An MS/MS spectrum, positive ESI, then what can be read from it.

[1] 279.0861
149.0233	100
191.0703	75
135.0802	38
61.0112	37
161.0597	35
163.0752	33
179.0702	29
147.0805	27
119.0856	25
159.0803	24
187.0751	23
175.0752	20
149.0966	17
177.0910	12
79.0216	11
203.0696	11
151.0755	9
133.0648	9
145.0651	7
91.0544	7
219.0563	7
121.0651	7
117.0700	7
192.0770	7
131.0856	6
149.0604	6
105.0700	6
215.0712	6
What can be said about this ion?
Fragments with one fitting formula: 159.0803 C11H11O+, 149.0966 C10H13O+, 149.0233 C8H5O3+, 135.0802 C9H11O+, 131.0856 C10H11+, 121.0651 C8H9O+, 119.0856 C9H11+, 117.0700 C9H9+, 105.0700 C8H9+, 91.0544 C7H7+. Possible markers: 149.0233 (phthalate). No confident formula. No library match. Elutes at 83 s.

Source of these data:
Organism or sample type: Euphorbiaceae
MS platform: Q-Exactive Plus
Preparation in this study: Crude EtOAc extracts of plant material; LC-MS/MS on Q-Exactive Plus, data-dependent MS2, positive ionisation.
Setting: New Caledonia
Method: Q-Exactive Plus, ddMS2, positive mode
Material: plant crude extract
Extract: ethyl acetate
Data set: New Caledonian Euphorbiaceae part2
